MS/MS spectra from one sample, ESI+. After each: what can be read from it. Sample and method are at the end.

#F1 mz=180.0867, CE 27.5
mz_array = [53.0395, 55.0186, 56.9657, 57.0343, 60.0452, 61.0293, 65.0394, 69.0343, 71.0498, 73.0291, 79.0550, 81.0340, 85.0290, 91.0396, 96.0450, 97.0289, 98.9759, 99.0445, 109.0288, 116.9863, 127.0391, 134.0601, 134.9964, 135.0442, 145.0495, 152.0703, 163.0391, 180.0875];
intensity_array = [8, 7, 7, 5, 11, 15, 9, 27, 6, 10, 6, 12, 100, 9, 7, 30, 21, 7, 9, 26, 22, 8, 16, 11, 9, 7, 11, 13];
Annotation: C6H14NO5+; most likely C6H13NO5 as [M+H]+. No structure assigned. Confidence 0.73.
Peak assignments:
m/z 53.0395 C4H5+ loss of C2H9NO5
m/z 55.0186 C3H3O+ loss of C3H11NO4
m/z 57.0343 C3H5O+ loss of C3H9NO4
m/z 60.0452 C2H6NO+ loss of C4H8O4
m/z 61.0293 C2H5O2+ loss of C4H9NO3
m/z 65.0394 C5H5+ loss of CH9NO5
m/z 69.0343 C4H5O+ loss of C2H9NO4
m/z 71.0498 C4H7O+ loss of C2H7NO4
m/z 73.0291 C3H5O2+ loss of C3H9NO3
m/z 81.0340 C5H5O+ loss of CH9NO4
m/z 85.0290 C4H5O2+ loss of C2H9NO3
m/z 91.0396 C3H7O3+ loss of C3H7NO2
m/z 96.0450 C5H6NO+ loss of CH8O4
m/z 97.0289 C5H5O2+ loss of CH9NO3
m/z 99.0445 C5H7O2+ loss of CH7NO3
m/z 109.0288 C6H5O2+ loss of H9NO3
m/z 127.0391 C6H7O3+ loss of 2 H2O + NH3
m/z 145.0495 C6H9O4+ loss of H2O + NH3
m/z 180.0875 C6H14NO5+ precursor
Ranked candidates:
2-amino-6-(hydroxymethyl)oxane-3,4,5-triol, NC1OC(CO)C(O)C(O)C1O as [M+H]+: 43%
3-(hydroxymethyl)-2,7-dioxabicyclo[4.1.0]heptane-4,5-diol, OCC1OC2OC2C(O)C1O as [M+NH4]+: 4%
not listed: 53%

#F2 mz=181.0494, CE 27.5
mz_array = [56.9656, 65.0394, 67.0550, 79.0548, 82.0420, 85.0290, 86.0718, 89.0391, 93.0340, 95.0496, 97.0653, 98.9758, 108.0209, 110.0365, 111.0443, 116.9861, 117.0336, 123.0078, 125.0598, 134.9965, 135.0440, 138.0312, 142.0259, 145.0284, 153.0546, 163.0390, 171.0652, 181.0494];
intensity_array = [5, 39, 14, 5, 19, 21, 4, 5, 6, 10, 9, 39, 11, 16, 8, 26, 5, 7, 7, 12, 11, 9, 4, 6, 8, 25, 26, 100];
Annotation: Composition C9H9O4+; not identified further. Confidence 1.00.
Peak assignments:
m/z 65.0394 C5H5+ loss of C4H4O4
m/z 67.0550 C5H7+ loss of C4H2O4
m/z 79.0548 C6H7+ loss of C3H2O4
m/z 85.0290 C4H5O2+ loss of C5H4O2
m/z 89.0391 C7H5+ loss of C2H4O4
m/z 93.0340 C6H5O+ loss of C3H4O3
m/z 95.0496 C6H7O+ loss of C3H2O3
m/z 97.0653 C6H9O+ loss of C3O3
m/z 108.0209 C6H4O2+•
m/z 110.0365 C6H6O2+•
m/z 111.0443 C6H7O2+ loss of C3H2O2
m/z 117.0336 C8H5O+ loss of CH2O2 + H2O
m/z 125.0598 C7H9O2+ loss of C2O2
m/z 135.0440 C8H7O2+ loss of CH2O2
m/z 138.0312 C7H6O3+•
m/z 142.0259 C6H6O4+•
m/z 145.0284 C9H5O2+ loss of 2 H2O
m/z 153.0546 C8H9O3+ loss of CO
m/z 163.0390 C9H7O3+ loss of H2O
m/z 181.0494 C9H9O4+ precursor

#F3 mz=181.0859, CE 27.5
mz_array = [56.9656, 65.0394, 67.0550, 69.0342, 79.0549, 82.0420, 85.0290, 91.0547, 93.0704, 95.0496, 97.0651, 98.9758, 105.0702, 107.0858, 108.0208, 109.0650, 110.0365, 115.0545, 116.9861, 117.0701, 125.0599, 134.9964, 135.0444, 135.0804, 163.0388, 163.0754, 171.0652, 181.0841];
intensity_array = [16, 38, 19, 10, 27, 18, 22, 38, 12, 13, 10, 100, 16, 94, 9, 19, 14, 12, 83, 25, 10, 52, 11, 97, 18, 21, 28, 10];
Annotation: C10H13O3+; most likely C10H12O3 as [M+H]+. No structure assigned. Confidence 0.78.
Peak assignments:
m/z 65.0394 C5H5+ loss of C5H8O3
m/z 67.0550 C5H7+ loss of C5H6O3
m/z 69.0342 C4H5O+ loss of C6H8O2
m/z 79.0549 C6H7+ loss of C4H6O3
m/z 85.0290 C4H5O2+ loss of C6H8O
m/z 91.0547 C7H7+ loss of C3H6O3
m/z 93.0704 C7H9+ loss of C3H4O3
m/z 95.0496 C6H7O+ loss of C4H6O2
m/z 97.0651 C6H9O+ loss of C4H4O2
m/z 105.0702 C8H9+ loss of C2H4O3
m/z 107.0858 C8H11+ loss of C2H2O3
m/z 109.0650 C7H9O+ loss of C3H4O2
m/z 110.0365 C6H6O2+•
m/z 115.0545 C9H7+ loss of CH6O3
m/z 117.0701 C9H9+ loss of CH2O2 + H2O
m/z 125.0599 C7H9O2+ loss of C3H4O
m/z 135.0444 C8H7O2+ loss of C2H6O
m/z 135.0804 C9H11O+ loss of CH2O2
m/z 163.0754 C10H11O2+ loss of H2O
m/z 181.0841 C10H13O3+ precursor

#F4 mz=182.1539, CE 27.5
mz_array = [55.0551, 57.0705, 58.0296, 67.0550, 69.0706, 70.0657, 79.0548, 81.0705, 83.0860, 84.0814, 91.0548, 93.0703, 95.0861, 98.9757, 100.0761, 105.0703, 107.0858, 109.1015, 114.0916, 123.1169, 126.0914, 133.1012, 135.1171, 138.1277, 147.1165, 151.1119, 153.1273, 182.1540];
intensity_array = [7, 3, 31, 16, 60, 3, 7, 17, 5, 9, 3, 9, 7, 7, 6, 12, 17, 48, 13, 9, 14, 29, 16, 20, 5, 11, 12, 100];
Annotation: C11H20NO+; most likely C11H19NO as [M+H]+. No structure assigned. Confidence 0.84.
Peak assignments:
m/z 55.0551 C4H7+ loss of C7H13NO
m/z 57.0705 C4H9+ loss of C7H11NO
m/z 58.0296 C2H4NO+ loss of C9H16
m/z 67.0550 C5H7+ loss of C6H13NO
m/z 69.0706 C5H9+ loss of C6H11NO
m/z 70.0657 C4H8N+ loss of C7H12O
m/z 79.0548 C6H7+ loss of C5H13NO
m/z 81.0705 C6H9+ loss of C5H11NO
m/z 83.0860 C6H11+ loss of C5H9NO
m/z 84.0814 C5H10N+ loss of C6H10O
m/z 91.0548 C7H7+ loss of C4H13NO
m/z 93.0703 C7H9+ loss of C4H11NO
m/z 95.0861 C7H11+ loss of C4H9NO
m/z 100.0761 C5H10NO+ loss of C6H10
m/z 105.0703 C8H9+ loss of C3H11NO
m/z 107.0858 C8H11+ loss of C3H9NO
m/z 109.1015 C8H13+ loss of C3H7NO
m/z 114.0916 C6H12NO+ loss of C5H8
m/z 123.1169 C9H15+ loss of C2H5NO
m/z 126.0914 C7H12NO+ loss of C4H8
m/z 133.1012 C10H13+ loss of CH7NO
m/z 135.1171 C10H15+ loss of CH5NO
m/z 138.1277 C9H16N+ loss of C2H4O
m/z 147.1165 C11H15+ loss of H2O + NH3
m/z 151.1119 C10H15O+ loss of CH5N
m/z 153.1273 C10H17O+ loss of CH3N
m/z 182.1540 C11H20NO+ precursor

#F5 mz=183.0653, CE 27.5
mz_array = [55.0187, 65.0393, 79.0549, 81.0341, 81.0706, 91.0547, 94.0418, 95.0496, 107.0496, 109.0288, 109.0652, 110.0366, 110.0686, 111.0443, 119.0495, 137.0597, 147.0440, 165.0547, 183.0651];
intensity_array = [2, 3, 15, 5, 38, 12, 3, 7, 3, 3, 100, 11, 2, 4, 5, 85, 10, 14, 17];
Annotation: C9H11O4+; most likely C9H10O4 as [M+H]+. No structure assigned. Confidence 0.88.
Peak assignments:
m/z 79.0549 C6H7+ loss of C3H4O4
m/z 81.0341 C5H5O+ loss of C4H6O3
m/z 81.0706 C6H9+ loss of C3H2O4
m/z 91.0547 C7H7+ loss of C2H4O4
m/z 95.0496 C6H7O+ loss of C3H4O3
m/z 109.0652 C7H9O+ loss of C2H2O3
m/z 110.0366 C6H6O2+•
m/z 119.0495 C8H7O+ loss of CH2O2 + H2O
m/z 137.0597 C8H9O2+ loss of CH2O2
m/z 147.0440 C9H7O2+ loss of 2 H2O
m/z 165.0547 C9H9O3+ loss of H2O
m/z 183.0651 C9H11O4+ precursor

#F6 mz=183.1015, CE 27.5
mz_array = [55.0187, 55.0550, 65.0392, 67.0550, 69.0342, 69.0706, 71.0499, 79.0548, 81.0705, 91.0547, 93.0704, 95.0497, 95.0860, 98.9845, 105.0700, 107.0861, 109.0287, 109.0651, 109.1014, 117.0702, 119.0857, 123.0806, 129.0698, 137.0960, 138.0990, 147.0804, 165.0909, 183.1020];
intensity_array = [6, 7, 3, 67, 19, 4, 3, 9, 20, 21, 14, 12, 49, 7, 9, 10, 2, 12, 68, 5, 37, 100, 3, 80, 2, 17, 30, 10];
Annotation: Tentative composition C10H15O3+. The call may need more than this one scan. Confidence 0.70.
Peak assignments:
m/z 55.0187 C3H3O+ loss of C7H12O2
m/z 55.0550 C4H7+ loss of C6H8O3
m/z 67.0550 C5H7+ loss of C5H8O3
m/z 69.0342 C4H5O+ loss of C6H10O2
m/z 69.0706 C5H9+ loss of C5H6O3
m/z 79.0548 C6H7+ loss of C4H8O3
m/z 81.0705 C6H9+ loss of C4H6O3
m/z 91.0547 C7H7+ loss of C3H8O3
m/z 93.0704 C7H9+ loss of C3H6O3
m/z 95.0497 C6H7O+ loss of C4H8O2
m/z 95.0860 C7H11+ loss of C3H4O3
m/z 105.0700 C8H9+ loss of C2H6O3
m/z 107.0861 C8H11+ loss of C2H4O3
m/z 109.0651 C7H9O+ loss of C3H6O2
m/z 109.1014 C8H13+ loss of C2H2O3
m/z 117.0702 C9H9+ loss of CH6O3
m/z 119.0857 C9H11+ loss of CH2O2 + H2O
m/z 123.0806 C8H11O+ loss of C2H4O2
m/z 137.0960 C9H13O+ loss of CH2O2
m/z 147.0804 C10H11O+ loss of 2 H2O
m/z 165.0909 C10H13O2+ loss of H2O
m/z 183.1020 C10H15O3+ precursor

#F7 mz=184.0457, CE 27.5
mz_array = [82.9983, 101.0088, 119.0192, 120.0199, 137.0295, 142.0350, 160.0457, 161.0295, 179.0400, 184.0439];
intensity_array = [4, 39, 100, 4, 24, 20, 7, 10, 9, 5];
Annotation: Probably not a sample metabolite as such: magnesium adduct ion, MgC6H10NO4+. Confidence 0.63.

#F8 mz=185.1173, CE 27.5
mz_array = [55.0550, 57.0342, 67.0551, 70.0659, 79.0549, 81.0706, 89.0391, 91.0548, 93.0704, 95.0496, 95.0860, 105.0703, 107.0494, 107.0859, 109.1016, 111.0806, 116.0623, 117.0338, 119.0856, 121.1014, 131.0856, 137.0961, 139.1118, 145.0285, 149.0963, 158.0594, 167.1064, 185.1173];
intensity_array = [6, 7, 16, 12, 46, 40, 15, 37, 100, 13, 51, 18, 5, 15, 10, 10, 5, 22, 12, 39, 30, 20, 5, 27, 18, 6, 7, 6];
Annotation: Losses from the precursor: 2 H2O to 149.0963, 3 H2O to 131.0856, CH2O2 + H2O to 121.1014. By mass alone: 137.0961 C9H13O+, 121.1014 C9H13+, 119.0856 C9H11+, 111.0806 C7H11O+, 109.1016 C8H13+, 107.0859 C8H11+, 95.0860 C7H11+, 95.0496 C6H7O+, 93.0704 C7H9+, 81.0706 C6H9+, 79.0549 C6H7+. Formula: undetermined. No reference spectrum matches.

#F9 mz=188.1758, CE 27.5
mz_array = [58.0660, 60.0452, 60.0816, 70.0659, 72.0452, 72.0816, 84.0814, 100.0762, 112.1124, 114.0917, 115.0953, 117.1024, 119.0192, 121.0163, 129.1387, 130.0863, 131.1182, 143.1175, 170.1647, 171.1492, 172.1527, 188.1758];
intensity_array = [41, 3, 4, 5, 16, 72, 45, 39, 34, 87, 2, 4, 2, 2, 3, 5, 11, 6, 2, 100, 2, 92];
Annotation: [M+H]+ of C9H21N3O, probably N1-Acetylspermidine, CC(=O)NCCCNCCCCN. Class: Carboximidic acids and derivatives. Confidence 0.87.
Peak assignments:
m/z 58.0660 C3H8N+ loss of C6H14N2O
m/z 70.0659 C4H8N+ loss of C5H14N2O
m/z 72.0452 C3H6NO+ loss of C6H16N2
m/z 72.0816 C4H10N+ (*CCCCN)
m/z 84.0814 C5H10N+ loss of C4H12N2O
m/z 100.0762 C5H10NO+ (*CCCNC(C)=O)
m/z 112.1124 C7H14N+ loss of C2H8N2O
m/z 114.0917 C6H12NO+ loss of C3H10N2
m/z 131.1182 C6H15N2O+ (*CNCCCNC(C)=O)
m/z 143.1175 C7H15N2O+ loss of C2H7N
m/z 171.1492 C9H19N2O+ loss of NH3
m/z 188.1758 C9H22N3O+ precursor
Ranked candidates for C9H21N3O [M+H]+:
N1-Acetylspermidine, CC(=O)NCCCNCCCCN: 87%
not listed: 13%

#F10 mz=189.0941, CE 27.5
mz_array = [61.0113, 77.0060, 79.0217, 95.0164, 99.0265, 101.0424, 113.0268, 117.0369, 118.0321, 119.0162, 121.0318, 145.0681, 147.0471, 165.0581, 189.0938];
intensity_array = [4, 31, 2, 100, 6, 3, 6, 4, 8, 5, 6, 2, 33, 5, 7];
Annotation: Losses from the precursor: C3H6 to 147.0471. Candidate ion formulas, none certain: C9H17O2S+, score 0.78. If C9H17O2S+: main product ions: 147.0471 C6H11O2S+, 121.0318 C4H9O2S+, 119.0162 C4H7O2S+, 117.0369 C5H9OS+, 99.0265 C5H7S+, 95.0164 C2H7O2S+, 77.0060 C2H5OS+, 61.0113 C2H5S+. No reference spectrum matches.

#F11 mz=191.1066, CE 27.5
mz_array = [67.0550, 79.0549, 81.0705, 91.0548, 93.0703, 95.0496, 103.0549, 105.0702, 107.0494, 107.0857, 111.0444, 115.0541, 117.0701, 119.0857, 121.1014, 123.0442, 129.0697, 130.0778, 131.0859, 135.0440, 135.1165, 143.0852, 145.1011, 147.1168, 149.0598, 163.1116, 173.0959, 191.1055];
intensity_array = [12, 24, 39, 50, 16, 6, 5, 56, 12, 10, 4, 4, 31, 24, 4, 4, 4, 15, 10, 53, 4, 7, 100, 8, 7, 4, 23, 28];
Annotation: [M+H]+ of C12H14O2, probably CCC=Cc1oc(O)c2c1CCC=C2. Confidence 0.73.
Peak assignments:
m/z 67.0550 C5H7+ loss of C7H8O2
m/z 79.0549 C6H7+ loss of C6H8O2
m/z 81.0705 C6H9+ loss of C6H6O2
m/z 91.0548 C7H7+ loss of C5H8O2
m/z 93.0703 C7H9+ loss of C5H6O2
m/z 95.0496 C6H7O+ loss of C6H8O
m/z 103.0549 C8H7+ loss of C4H8O2
m/z 105.0702 C8H9+ loss of C4H6O2
m/z 107.0494 C7H7O+ loss of C5H8O
m/z 107.0857 C8H11+ loss of C4H4O2
m/z 111.0444 C6H7O2+ loss of C6H8
m/z 115.0541 C9H7+ loss of C3H8O2
m/z 117.0701 C9H9+ loss of C3H6O2
m/z 119.0857 C9H11+ loss of C3H4O2
m/z 121.1014 C9H13+ loss of C3H2O2
m/z 123.0442 C7H7O2+ loss of C5H8
m/z 129.0697 C10H9+ loss of C2H6O2
m/z 130.0778 C10H10+•
m/z 131.0859 C10H11+ loss of C2H4O2
m/z 135.0440 C8H7O2+ (*c1oc(O)c2c1CCC=C2)
m/z 135.1165 C10H15+ loss of C2O2
m/z 143.0852 C11H11+ loss of CH4O2
m/z 145.1011 C11H13+ loss of CH2O2
m/z 147.1168 C11H15+ loss of CO2
m/z 149.0598 C9H9O2+ loss of C3H6
m/z 163.1116 C11H15O+ loss of CO
m/z 173.0959 C12H13O+ loss of H2O
m/z 191.1055 C12H15O2+ precursor
Ranked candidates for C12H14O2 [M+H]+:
CCC=Cc1oc(O)c2c1CCC=C2: 73%
not listed: 27%

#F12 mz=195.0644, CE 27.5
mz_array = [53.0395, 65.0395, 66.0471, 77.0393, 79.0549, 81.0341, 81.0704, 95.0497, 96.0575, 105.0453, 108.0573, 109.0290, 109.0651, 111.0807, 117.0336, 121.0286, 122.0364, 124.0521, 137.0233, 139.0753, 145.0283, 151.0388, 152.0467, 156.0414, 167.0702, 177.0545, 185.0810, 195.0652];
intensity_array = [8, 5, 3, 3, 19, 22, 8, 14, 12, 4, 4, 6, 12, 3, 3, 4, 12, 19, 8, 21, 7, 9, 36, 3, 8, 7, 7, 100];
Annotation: [M+H-H2O]+ of C10H12O5, probably 3,4,5-Trimethoxybenzoic acid, COc1cc(C(=O)O)cc(OC)c1OC. Confidence 0.89.
Peak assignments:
m/z 53.0395 C4H5+ loss of C6H6O4
m/z 65.0395 C5H5+ loss of C5H6O4
m/z 77.0393 C6H5+ phenyl
m/z 79.0549 C6H7+ loss of C4H4O4
m/z 81.0341 C5H5O+ loss of C5H6O3
m/z 81.0704 C6H9+ loss of C4H2O4
m/z 95.0497 C6H7O+ loss of C4H4O3
m/z 109.0290 C6H5O2+ loss of C4H6O2
m/z 109.0651 C7H9O+ loss of C3H2O3
m/z 111.0807 C7H11O+ loss of C3O3
m/z 117.0336 C8H5O+ loss of C2H6O3
m/z 121.0286 C7H5O2+ loss of C3H6O2
m/z 122.0364 C7H6O2+•
m/z 124.0521 C7H8O2+•
m/z 137.0233 C7H5O3+ loss of C3H6O
m/z 139.0753 C8H11O2+ loss of C2O2
m/z 145.0283 C9H5O2+ loss of CH6O2
m/z 151.0388 C8H7O3+ loss of C2H4O
m/z 152.0467 C8H8O3+•
m/z 167.0702 C9H11O3+ loss of CO
m/z 177.0545 C10H9O3+ loss of H2O
m/z 195.0652 C10H11O4+ precursor
Ranked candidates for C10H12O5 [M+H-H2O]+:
3,4,5-Trimethoxybenzoic acid, COc1cc(C(=O)O)cc(OC)c1OC: 89%
not listed: 11%

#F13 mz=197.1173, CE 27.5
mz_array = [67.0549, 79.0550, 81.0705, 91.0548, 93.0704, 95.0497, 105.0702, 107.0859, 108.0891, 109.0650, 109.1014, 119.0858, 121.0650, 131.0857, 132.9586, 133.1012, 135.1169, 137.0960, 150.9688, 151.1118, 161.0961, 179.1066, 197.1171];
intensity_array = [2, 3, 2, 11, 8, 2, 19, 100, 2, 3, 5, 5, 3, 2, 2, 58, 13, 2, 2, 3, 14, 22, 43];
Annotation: [M+H]+ of C11H16O3, probably Loliolide, CC1(C)CC(O)CC2(C)OC(=O)C=C12. Class: Benzofurans. Confidence 0.82.
Peak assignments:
m/z 91.0548 C7H7+ loss of C4H10O3
m/z 93.0704 C7H9+ loss of C4H8O3
m/z 105.0702 C8H9+ loss of C3H8O3
m/z 107.0859 C8H11+ loss of C3H6O3
m/z 109.1014 C8H13+ loss of C3H4O3
m/z 119.0858 C9H11+ loss of C2H6O3
m/z 133.1012 C10H13+ loss of CH2O2 + H2O
m/z 135.1169 C10H15+ loss of CH2O3
m/z 161.0961 C11H13O+ loss of 2 H2O
m/z 179.1066 C11H15O2+ loss of H2O
m/z 197.1171 C11H17O3+ precursor
Ranked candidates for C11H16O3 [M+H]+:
Loliolide, CC1(C)CC(O)CC2(C)OC(=O)C=C12: 82%
not listed: 18%

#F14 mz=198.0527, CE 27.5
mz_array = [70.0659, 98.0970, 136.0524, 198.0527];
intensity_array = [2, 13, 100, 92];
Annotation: Candidate ion formulas, none certain: C5H13NO5P+, score 0.27. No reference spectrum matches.

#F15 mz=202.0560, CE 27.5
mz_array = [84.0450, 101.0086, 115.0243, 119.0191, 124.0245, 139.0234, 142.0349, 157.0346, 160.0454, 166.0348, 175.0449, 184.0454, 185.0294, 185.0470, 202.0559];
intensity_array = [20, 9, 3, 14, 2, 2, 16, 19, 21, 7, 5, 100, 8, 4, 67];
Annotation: Losses from the precursor: H2O to 184.0454, C2H2O to 160.0454, CH3NO to 157.0346, C2H4O2 to 142.0349. Formula: undetermined. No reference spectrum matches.

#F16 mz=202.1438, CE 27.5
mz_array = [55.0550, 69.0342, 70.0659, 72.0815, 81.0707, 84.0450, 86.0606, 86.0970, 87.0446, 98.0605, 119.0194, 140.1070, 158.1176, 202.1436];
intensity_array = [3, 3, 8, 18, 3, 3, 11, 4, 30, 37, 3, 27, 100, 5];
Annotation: C10H20NO3+; most likely C10H19NO3 as [M+H]+. No structure assigned. Confidence 0.74.
Peak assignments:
m/z 70.0659 C4H8N+ loss of C6H12O3
m/z 72.0815 C4H10N+ loss of C6H10O3
m/z 86.0606 C4H8NO+ loss of C6H12O2
m/z 87.0446 C4H7O2+ loss of C6H13NO
m/z 98.0605 C5H8NO+ loss of C5H12O2
m/z 140.1070 C8H14NO+ loss of C2H6O2
m/z 158.1176 C8H16NO2+ loss of C2H4O
m/z 202.1436 C10H20NO3+ precursor

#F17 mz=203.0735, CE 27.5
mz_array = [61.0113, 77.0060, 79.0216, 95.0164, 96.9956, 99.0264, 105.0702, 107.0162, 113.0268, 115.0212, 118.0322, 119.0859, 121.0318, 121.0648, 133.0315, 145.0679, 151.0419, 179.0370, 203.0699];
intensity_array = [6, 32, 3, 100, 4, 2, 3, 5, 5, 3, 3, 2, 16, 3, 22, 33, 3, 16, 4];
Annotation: Candidate ion formulas, none certain: C9H15O3S+, score 0.76. If C9H15O3S+: fragments: 145.0679 C7H13OS+, 133.0315 C5H9O2S+, 121.0318 C4H9O2S+, 107.0162 C3H7O2S+, 95.0164 C2H7O2S+, 77.0060 C2H5OS+, 61.0113 C2H5S+. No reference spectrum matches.

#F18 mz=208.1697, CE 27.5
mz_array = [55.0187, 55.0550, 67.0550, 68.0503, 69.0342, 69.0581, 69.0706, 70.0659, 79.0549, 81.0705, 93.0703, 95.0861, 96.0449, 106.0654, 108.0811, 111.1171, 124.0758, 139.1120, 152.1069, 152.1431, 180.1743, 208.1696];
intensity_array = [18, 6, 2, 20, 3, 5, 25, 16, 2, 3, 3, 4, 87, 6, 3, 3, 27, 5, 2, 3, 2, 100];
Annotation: C13H22NO+; most likely C13H21NO as [M+H]+. No structure assigned. Confidence 0.84.
Peak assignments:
m/z 55.0187 C3H3O+ loss of C10H19N
m/z 55.0550 C4H7+ loss of C9H15NO
m/z 68.0503 C4H6N+ loss of C9H16O
m/z 69.0706 C5H9+ loss of C8H13NO
m/z 70.0659 C4H8N+ loss of C9H14O
m/z 95.0861 C7H11+ loss of C6H11NO
m/z 96.0449 C5H6NO+ loss of C8H16
m/z 106.0654 C7H8N+ loss of C6H14O
m/z 124.0758 C7H10NO+ loss of C6H12
m/z 139.1120 C9H15O+ loss of C4H7N
m/z 208.1696 C13H22NO+ precursor
Ranked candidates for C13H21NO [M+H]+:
CCCCCCC=CC(=O)N1C=CCC1 (in silico): 11%
1-(ethenylamino)-5-methyl-4-methylidenenon-1-en-3-one, C=CNC=CC(=O)C(=C)C(C)CCCC: 4%
not listed: 85%

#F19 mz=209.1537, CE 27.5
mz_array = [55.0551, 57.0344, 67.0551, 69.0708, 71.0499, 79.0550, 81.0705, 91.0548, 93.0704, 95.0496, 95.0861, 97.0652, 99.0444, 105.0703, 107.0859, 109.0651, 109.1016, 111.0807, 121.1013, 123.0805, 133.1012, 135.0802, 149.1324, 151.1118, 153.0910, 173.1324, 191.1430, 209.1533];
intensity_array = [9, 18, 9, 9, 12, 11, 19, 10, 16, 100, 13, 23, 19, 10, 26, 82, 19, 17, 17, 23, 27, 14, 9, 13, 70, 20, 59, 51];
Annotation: Tentative composition C13H21O2+. The call may need more than this one scan. Confidence 0.74.
Peak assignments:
m/z 55.0551 C4H7+ loss of C9H14O2
m/z 57.0344 C3H5O+ loss of C10H16O
m/z 67.0551 C5H7+ loss of C8H14O2
m/z 69.0708 C5H9+ loss of C8H12O2
m/z 71.0499 C4H7O+ loss of C9H14O
m/z 79.0550 C6H7+ loss of C7H14O2
m/z 81.0705 C6H9+ loss of C7H12O2
m/z 91.0548 C7H7+ loss of C6H14O2
m/z 93.0704 C7H9+ loss of C6H12O2
m/z 95.0496 C6H7O+ loss of C7H14O
m/z 95.0861 C7H11+ loss of C6H10O2
m/z 97.0652 C6H9O+ loss of C7H12O
m/z 99.0444 C5H7O2+ loss of C8H14
m/z 105.0703 C8H9+ loss of C5H12O2
m/z 107.0859 C8H11+ loss of C5H10O2
m/z 109.0651 C7H9O+ loss of C6H12O
m/z 109.1016 C8H13+ loss of C5H8O2
m/z 111.0807 C7H11O+ loss of C6H10O
m/z 121.1013 C9H13+ loss of C4H8O2
m/z 123.0805 C8H11O+ loss of C5H10O
m/z 133.1012 C10H13+ loss of C3H8O2
m/z 135.0802 C9H11O+ loss of C4H10O
m/z 149.1324 C11H17+ loss of C2H4O2
m/z 151.1118 C10H15O+ loss of C3H6O
m/z 153.0910 C9H13O2+ loss of C4H8
m/z 173.1324 C13H17+ loss of 2 H2O
m/z 191.1430 C13H19O+ loss of H2O
m/z 209.1533 C13H21O2+ precursor

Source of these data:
Species named by the depositors: Leonurus japonicus
Instrument: Q Exactive
Project: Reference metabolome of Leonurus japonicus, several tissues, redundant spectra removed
